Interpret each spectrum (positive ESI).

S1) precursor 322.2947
57.070:20.6(C4H9+) 71.086:17.8(C5H11+) 80.948:3.6 85.101:16.0(C6H13+) 89.060:85.4 90.063:1.4 99.117:2.0 107.070:6.5(C4H11O3+) 133.086:15.8 151.096:100.0(C6H15O4+) 152.100:3.1 168.123:1.9 305.268:5.8(C17H37O4+ (NH3 lost))
Call: Likely 2-[2-(2-undecoxyethoxy)ethoxy]ethanol, CCCCCCCCCCCOCCOCCOCCO or a close isomer (C17H36O4, [M+NH4]+). Class: Organooxygen compounds. Confidence 0.72. tR 279 s.
Possible structures for C17H36O4 [M+NH4]+ (probability): 2-[2-(2-undecoxyethoxy)ethoxy]ethanol, CCCCCCCCCCCOCCOCCOCCO (0.72); not listed (0.28)

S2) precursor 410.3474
57.070:20.0(C4H9+) 71.086:15.7(C5H11+) 80.948:2.4 85.101:13.7(C6H13+) 87.044:1.9 89.060:100.0 90.063:1.9 99.117:2.1 107.070:3.1 133.086:70.9 134.089:2.3 151.096:6.9(C6H15O4+) 177.112:11.5 195.123:5.0(C8H19O5+) 239.149:63.4(C10H23O6+) 240.153:2.5 393.321:11.8(C21H45O6+ (NH3 lost)) 394.326:1.8
Call: Tentatively 2-[2-[2-[2-(2-undecoxyethoxy)ethoxy]ethoxy]ethoxy]ethanol, CCCCCCCCCCCOCCOCCOCCOCCOCCO or a related isomer (C21H44O6, [M+NH4]+). Class: Organooxygen compounds. Confidence 0.57. tR 278 s.
Possible structures for C21H44O6 [M+NH4]+ (probability): 2-[2-[2-[2-(2-undecoxyethoxy)ethoxy]ethoxy]ethoxy]ethanol, CCCCCCCCCCCOCCOCCOCCOCCOCCO (0.57); CC(C)CCCCCCCCOCCOCCOCCOCCOCCO (0.06); CCCCCCCC(C)CCOCCOCCOCCOCCOCCO (0.05); CCC(C)CCCCCCCOCCOCCOCCOCCOCCO (0.05); not listed (0.27)

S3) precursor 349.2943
57.070:26.5(C4H9+) 71.086:21.1(C5H11+) 80.948:21.9 82.945:4.5 85.101:17.2(C6H13+) 89.060:100.0 107.070:8.2(C4H11O3+) 133.086:34.2 151.096:10.6(C6H15O4+) 177.112:4.0 179.143:13.7(C12H19O+) 195.123:32.1(C8H19O5+) 227.178:2.5 227.201:72.3 247.859:2.5 298.314:2.0
Call: Tentatively 2-[2-[2-(2-undecoxyethoxy)ethoxy]ethoxy]ethanol, CCCCCCCCCCCOCCOCCOCCOCCO or a related isomer (C19H40O5, [M+H]+). Class: Organooxygen compounds. Confidence 0.69. tR 281 s.
Possible structures for C19H40O5 [M+H]+ (probability): 2-[2-[2-(2-undecoxyethoxy)ethoxy]ethoxy]ethanol, CCCCCCCCCCCOCCOCCOCCOCCO (0.69); not listed (0.31)

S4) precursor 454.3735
57.070:15.4(C4H9+) 59.050:2.4 71.086:14.4(C5H11+) 80.948:2.8 85.101:12.7(C6H13+) 87.044:2.4 89.060:100.0(C4H9O2+) 90.063:2.2 107.070:3.2 133.086:56.2(C6H13O3+) 134.089:1.2 155.179:2.1 177.112:15.4(C8H17O4+) 195.123:3.2 239.149:4.5(C10H23O6+) 283.175:32.8(C12H27O7+) 437.347:9.6(C23H49O7+ (NH3 lost)) 447.349:3.4
Call: Tentatively CCCCCCCCCCCOCCOCCOCCOCCOCCOCCO or a related isomer (C23H48O7, [M+NH4]+). Class: Organooxygen compounds. Confidence 0.67. tR 277 s.
Possible structures for C23H48O7 [M+NH4]+ (probability): CCCCCCCCCCCOCCOCCOCCOCCOCCOCCO (0.67); not listed (0.33)

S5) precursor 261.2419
50.067:5.7 57.070:63.4(C4H9+) 58.066:8.9 71.086:62.3(C5H11+) 80.948:15.0 82.946:6.5 83.940:5.7 85.101:55.0(C6H13+) 89.060:100.0 90.977:25.7 107.070:93.3(C4H11O3+)
Call: Likely 2-(2-undecoxyethoxy)ethanol, CCCCCCCCCCCOCCOCCO or a close isomer (C15H32O3, [M+H]+). Class: Organooxygen compounds. Confidence 0.74. tR 282 s.
Possible structures for C15H32O3 [M+H]+ (probability): 2-(2-undecoxyethoxy)ethanol, CCCCCCCCCCCOCCOCCO (0.74); not listed (0.26)

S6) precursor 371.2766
73.029:8.3(C3H5O2+) 80.948:10.2 82.945:6.4 87.044:3.5(C4H7O2+) 89.060:51.7 109.101:1.9 130.827:2.0 133.086:26.0 177.112:4.5 283.264:3.5(C18H35O2+ (CH5NaO3 lost)) 300.253:2.1 327.200:1.9 371.276:100.0(precursor)
Call: Likely formula C19H40O5 ([M+Na]+, ion C19H40NaO5+). Class: Organooxygen compounds. Another ion of the same compound would help confirm this. Confidence 0.90. tR 281 s.

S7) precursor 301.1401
57.070:2.8(C4H9+) 71.086:2.6(C5H11+) 75.056:2.7 80.948:12.9 82.945:3.6 89.060:50.2 90.063:3.6 99.126:2.6 109.101:3.2(C8H13+) 123.118:3.3 133.086:30.1 134.090:3.3 177.114:4.6 245.079:4.2(C12H14NaO4+ (C4H8 lost)) 255.103:3.1 283.175:15.6 284.178:4.5 301.140:100.0(precursor)
Call: Tentative composition C16H22NaO4+. This scan alone may not settle the call. Confidence 0.81. tR 280 s.

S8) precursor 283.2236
57.070:33.1(C4H9+) 69.070:12.5(C5H9+) 71.086:21.5(C5H11+) 73.029:16.6(C3H5O2+) 80.948:13.6 81.070:11.4(C6H9+) 83.086:6.1(C6H11+) 85.101:15.5(C6H13+) 89.060:85.9 95.085:6.4(C7H11+) 97.101:6.5(C7H13+) 121.101:5.7(C9H13+) 133.086:38.3 135.117:6.1(C10H15+) 177.112:6.4 239.148:14.3 242.284:100.0 283.224:89.7(precursor)
Call: Tentative composition C15H32NaO3+. Confidence 0.67. tR 282 s.
Possible structures for C15H32O3 [M+Na]+ (probability): 2-(2-undecoxyethoxy)ethanol, CCCCCCCCCCCOCCOCCO (0.09); not listed (0.91)

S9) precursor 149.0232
65.039:2.5(C5H5+ (C3O3 lost)) 80.948:2.8 86.006:2.8 86.026:0.6 87.044:4.4 93.034:2.2(C6H5O+ (C2O2 lost)) 105.034:5.5(C7H5O+ (CO2 lost)) 109.076:0.8 110.083:0.5 111.044:1.8 111.968:1.1 121.028:18.4(C7H5O2+ (CO lost)) 122.031:0.7 123.964:0.5 124.968:0.5 149.023:100.0(precursor)
Call: Composition C8H5O3+; not identified further. This scan alone may not settle the call. Confidence 0.97. tR 279 s.

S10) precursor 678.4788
57.070:12.3(C4H9+) 67.919:3.2 71.086:37.6(C5H11+) 85.101:19.5(C6H13+) 87.044:24.3(C4H7O2+) 89.060:100.0(C4H9O2+) 121.065:16.7(C8H9O+) 131.071:4.3(C6H11O3+) 133.086:60.6(C6H13O3+) 147.081:7.9(C10H11O+) 165.091:7.9(C10H13O2+) 177.112:19.0(C8H17O4+) 189.994:3.7 201.218:3.6 247.206:18.6(C17H27O+) 291.231:19.2(C19H31O2+)
Call: Tentatively CC(C)CCCCCCc1ccc(OCCOCCOCCOCCOCCOCCOCCOCCOCCOCCO)cc1 or a related isomer (C35H64O11, [M+NH4]+). Class: Phenol ethers. Confidence 0.52. tR 283 s.
Possible structures for C35H64O11 [M+NH4]+ (probability): CCCCCCCCCc1ccc(OCCOCCOCCOCCOCCOCCOCCOCCOCCOCCO)cc1 (0.29); CCCCCCC(C)(C)c1ccc(OCCOCCOCCOCCOCCOCCOCCOCCOCCOCCO)cc1 (0.14); CC(C)C(C)CC(C)(C)c1ccc(OCCOCCOCCOCCOCCOCCOCCOCCOCCOCCO)cc1 (0.06); CC(C)CCCCCCc1ccc(OCCOCCOCCOCCOCCOCCOCCOCCOCCOCCO)cc1 (0.03); not listed (0.48)

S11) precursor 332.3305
58.066:18.8(C3H8N+) 80.948:1.7 91.054:47.6(C7H7+) 92.058:1.5 105.033:1.2 149.060:13.2 150.063:1.5 240.268:25.7(C16H34N+ (C7H8 lost)) 241.271:2.0 332.331:100.0(precursor)
Call: Likely Benzyl-dimethyl-tetradecylammonium, CCCCCCCCCCCCCC[N+](C)(C)Cc1ccccc1 or a close isomer (C23H42N, [M]+). Class: Benzene and substituted derivatives. Confidence 0.86. tR 282 s.
Possible structures for C23H42N [M]+ (probability): Benzyl-dimethyl-tetradecylammonium, CCCCCCCCCCCCCC[N+](C)(C)Cc1ccccc1 (0.86); not listed (0.14)

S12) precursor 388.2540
80.948:7.3 82.945:4.9 87.044:3.4 89.060:100.0(C4H9O2+) 133.086:69.6(C6H13O3+) 167.055:5.3(C5H11O6+) 177.112:14.4(C8H17O4+) 190.910:2.9 202.787:2.8 223.065:6.4 225.042:11.2 227.748:3.5 240.094:3.1 299.061:4.7 302.712:3.2 332.861:3.6 371.228:25.6(C16H35O9+ (NH3 lost))
Call: Likely Octaethylene glycol, OCCOCCOCCOCCOCCOCCOCCOCCO (C16H34O9, [M+NH4]+). Class: Organooxygen compounds. Confidence 0.88. tR 281 s.
Possible structures for C16H34O9 [M+NH4]+ (probability): Octaethylene glycol, OCCOCCOCCOCCOCCOCCOCCOCCO (0.88); not listed (0.12)

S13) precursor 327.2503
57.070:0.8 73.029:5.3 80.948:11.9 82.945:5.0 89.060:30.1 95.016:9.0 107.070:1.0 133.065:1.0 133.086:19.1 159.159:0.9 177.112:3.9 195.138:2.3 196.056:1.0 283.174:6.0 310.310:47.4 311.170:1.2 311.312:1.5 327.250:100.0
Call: Composition C17H36NaO4+; not identified further. Another ion of the same compound would help confirm this. tR 280 s.

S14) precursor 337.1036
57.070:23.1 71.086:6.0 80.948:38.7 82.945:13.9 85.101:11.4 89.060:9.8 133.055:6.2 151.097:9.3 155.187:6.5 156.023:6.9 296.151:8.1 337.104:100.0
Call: Tentative composition C18H18NaO5+. tR 283 s.

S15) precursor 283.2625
57.070:36.1(C4H9+) 69.070:12.9(C5H9+) 71.086:28.2(C5H11+) 73.029:20.1(C3H5O2+) 80.948:7.4 81.070:13.1(C6H9+) 83.086:12.2(C6H11+) 85.101:22.1(C6H13+) 87.044:5.5(C4H7O2+) 89.060:100.0 93.070:6.4(C7H9+) 95.086:7.4(C7H11+) 97.101:12.0(C7H13+) 121.101:11.4(C9H13+) 133.086:60.9 177.112:7.0 239.149:32.2 242.284:90.2
Call: Tentative composition C18H35O2+. Confidence 0.69. tR 283 s.

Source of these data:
Source given for the study: environmental samples
MS platform: Q Exactive
Preparation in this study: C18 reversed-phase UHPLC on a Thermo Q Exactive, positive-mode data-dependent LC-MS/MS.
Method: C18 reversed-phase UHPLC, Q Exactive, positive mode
Dataset: EMP 500 Metabolomics
Keywords: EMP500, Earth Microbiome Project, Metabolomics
